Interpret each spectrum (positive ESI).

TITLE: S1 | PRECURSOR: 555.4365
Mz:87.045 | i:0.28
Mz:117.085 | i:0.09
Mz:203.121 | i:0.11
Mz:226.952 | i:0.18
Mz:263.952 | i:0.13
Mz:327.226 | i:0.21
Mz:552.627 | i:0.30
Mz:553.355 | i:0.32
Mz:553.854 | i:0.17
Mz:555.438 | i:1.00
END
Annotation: Fragments with one fitting formula: 87.045 C4H7O2+. Observed at 600 s.

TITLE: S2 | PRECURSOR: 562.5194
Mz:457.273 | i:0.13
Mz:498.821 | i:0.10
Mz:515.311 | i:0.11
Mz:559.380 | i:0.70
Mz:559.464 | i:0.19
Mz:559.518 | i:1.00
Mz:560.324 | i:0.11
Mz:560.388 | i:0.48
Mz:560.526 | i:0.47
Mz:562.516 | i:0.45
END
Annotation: Best ion formula, uncertain: C36H68NO3+. A better scan would help confirm this. Some main peaks are unassigned, so the spectrum may be mixed. Observed at 602 s.

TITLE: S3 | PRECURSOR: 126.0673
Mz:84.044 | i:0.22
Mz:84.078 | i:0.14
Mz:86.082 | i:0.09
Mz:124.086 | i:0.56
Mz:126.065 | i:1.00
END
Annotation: Best ion formula, uncertain: C5H8N3O+. A better scan would help confirm this. Observed at 603 s.

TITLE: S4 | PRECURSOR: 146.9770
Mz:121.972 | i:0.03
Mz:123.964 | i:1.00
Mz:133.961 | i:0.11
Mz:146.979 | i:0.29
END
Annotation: Reads as inorganic or metal-containing ion. Observed at 604 s.

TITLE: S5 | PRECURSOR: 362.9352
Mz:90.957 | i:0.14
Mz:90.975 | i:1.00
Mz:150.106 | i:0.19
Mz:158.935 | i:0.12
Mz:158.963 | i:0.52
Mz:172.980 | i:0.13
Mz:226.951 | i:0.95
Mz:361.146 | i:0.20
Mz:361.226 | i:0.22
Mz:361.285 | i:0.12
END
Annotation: Reads as inorganic or metal-containing ion. Observed at 604 s.

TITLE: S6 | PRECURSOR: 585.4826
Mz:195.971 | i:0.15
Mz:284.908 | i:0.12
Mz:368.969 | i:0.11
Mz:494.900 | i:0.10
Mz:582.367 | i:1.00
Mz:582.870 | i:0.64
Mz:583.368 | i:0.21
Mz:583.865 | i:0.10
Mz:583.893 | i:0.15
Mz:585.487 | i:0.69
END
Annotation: Best ion formula, uncertain: C36H66NaO4+. A better scan would help confirm this. Some main peaks are unassigned, so the spectrum may be mixed. Observed at 605 s.

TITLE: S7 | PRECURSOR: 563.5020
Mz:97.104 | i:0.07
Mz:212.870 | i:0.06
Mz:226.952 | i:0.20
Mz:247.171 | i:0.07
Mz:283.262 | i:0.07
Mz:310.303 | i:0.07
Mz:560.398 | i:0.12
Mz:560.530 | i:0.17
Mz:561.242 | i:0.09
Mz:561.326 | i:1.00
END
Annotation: Best ion formula, uncertain: C36H67O4+. A better scan would help confirm this. Some main peaks are unassigned, so the spectrum may be mixed. Observed at 605 s.

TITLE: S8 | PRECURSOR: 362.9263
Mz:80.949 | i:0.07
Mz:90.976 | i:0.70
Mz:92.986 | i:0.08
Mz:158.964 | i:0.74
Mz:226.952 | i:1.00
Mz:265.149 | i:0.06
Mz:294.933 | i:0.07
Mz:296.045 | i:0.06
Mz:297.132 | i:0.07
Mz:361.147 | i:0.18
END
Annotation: Reads as inorganic or metal-containing ion. Observed at 608 s.

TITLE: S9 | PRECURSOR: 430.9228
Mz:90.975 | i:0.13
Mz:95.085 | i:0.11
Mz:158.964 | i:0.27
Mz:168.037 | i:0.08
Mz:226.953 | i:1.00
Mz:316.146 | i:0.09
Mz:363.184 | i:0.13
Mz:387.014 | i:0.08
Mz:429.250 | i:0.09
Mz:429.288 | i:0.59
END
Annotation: No annotation. Observed at 610 s.

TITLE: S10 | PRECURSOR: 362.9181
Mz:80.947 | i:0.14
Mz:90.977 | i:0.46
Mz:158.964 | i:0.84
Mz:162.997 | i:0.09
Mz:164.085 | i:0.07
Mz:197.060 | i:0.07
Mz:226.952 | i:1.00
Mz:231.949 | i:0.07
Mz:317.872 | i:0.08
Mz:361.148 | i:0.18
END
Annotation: Reads as inorganic or metal-containing ion. Observed at 610 s.

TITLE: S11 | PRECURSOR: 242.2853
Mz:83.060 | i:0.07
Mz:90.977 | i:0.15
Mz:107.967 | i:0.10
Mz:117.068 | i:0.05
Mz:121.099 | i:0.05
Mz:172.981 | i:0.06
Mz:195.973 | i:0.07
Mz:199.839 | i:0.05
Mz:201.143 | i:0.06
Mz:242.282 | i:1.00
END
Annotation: Composition C16H36N+; not identified further. A better scan would help confirm this. Observed at 612 s.

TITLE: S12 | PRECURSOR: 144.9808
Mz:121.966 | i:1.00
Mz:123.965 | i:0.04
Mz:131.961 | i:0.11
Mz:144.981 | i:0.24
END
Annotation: Reads as inorganic or metal-containing ion. Observed at 616 s.

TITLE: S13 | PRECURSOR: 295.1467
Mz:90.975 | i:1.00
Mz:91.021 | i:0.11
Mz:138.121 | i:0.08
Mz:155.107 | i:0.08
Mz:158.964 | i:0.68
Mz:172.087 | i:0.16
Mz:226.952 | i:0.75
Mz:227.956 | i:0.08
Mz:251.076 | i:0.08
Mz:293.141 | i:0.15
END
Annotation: Reads as inorganic or metal-containing ion. Observed at 617 s.

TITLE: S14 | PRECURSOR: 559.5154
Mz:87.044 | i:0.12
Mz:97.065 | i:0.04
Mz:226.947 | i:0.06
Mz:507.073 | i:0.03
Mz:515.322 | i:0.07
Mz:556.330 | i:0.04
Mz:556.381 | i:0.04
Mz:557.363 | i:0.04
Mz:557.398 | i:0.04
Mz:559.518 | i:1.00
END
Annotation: Best ion formula, uncertain: C34H68N2NaO2+. Another ion of the same compound would help confirm this. Observed at 618 s.

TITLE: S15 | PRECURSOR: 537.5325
Mz:254.242 | i:0.05
Mz:259.865 | i:0.04
Mz:263.963 | i:0.05
Mz:281.296 | i:0.22 | label:C18H37N2+
Mz:282.279 | i:1.00 | label:C18H36NO+
Mz:283.282 | i:0.23
Mz:284.288 | i:0.04
Mz:299.302 | i:0.21
Mz:300.308 | i:0.07
Mz:537.534 | i:0.66 | label:precursor
END
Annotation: Tentatively N-[2-(hexadecanoylamino)ethyl]hexadecanamide, CCCCCCCCCCCCCCCC(=O)NCCNC(=O)CCCCCCCCCCCCCCC or a related isomer (C34H68N2O2, [M+H]+). A better scan would help confirm this. Observed at 621 s.
Possible structures for C34H68N2O2 [M+H]+ (probability): N-[2-(hexadecanoylamino)ethyl]hexadecanamide, CCCCCCCCCCCCCCCC(=O)NCCNC(=O)CCCCCCCCCCCCCCC 0.69; other 0.31

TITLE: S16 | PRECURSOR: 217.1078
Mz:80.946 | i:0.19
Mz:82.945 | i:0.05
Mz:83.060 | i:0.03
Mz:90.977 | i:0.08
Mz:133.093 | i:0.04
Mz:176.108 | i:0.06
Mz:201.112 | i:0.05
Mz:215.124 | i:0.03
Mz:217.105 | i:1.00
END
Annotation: Reads as inorganic or metal-containing ion. Observed at 625 s.

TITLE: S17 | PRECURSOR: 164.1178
Mz:82.064 | i:0.06
Mz:85.037 | i:0.06
Mz:90.977 | i:0.08
Mz:106.064 | i:0.06
Mz:120.083 | i:0.06
Mz:124.087 | i:1.00 | label:C6H10N3+ (C3H4 lost)
Mz:137.109 | i:0.06
Mz:147.085 | i:0.10
Mz:148.086 | i:0.08 | label:C8H10N3+ (CH4 lost)
Mz:164.116 | i:0.30
END
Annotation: Ion C9H14N3+, likely [M+H]+ of C9H13N3; structure open. A better scan would help confirm this. Observed at 628 s.

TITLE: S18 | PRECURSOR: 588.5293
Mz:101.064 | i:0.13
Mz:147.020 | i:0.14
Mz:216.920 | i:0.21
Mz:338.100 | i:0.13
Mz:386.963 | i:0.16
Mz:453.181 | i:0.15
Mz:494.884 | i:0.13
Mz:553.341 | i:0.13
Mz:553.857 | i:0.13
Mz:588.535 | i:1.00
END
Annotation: Composition C36H71NNaO3+; not identified further. Another ion of the same compound would help confirm this. Observed at 628 s.

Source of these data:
Source: Homo sapiens
Acquired on: impact
Clinical group: healthy
Method: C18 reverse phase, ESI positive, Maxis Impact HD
Material: feces
Extract: ethanol-water (9:1)
Time: day 6
Dataset: Malawi Legume Study
Accession: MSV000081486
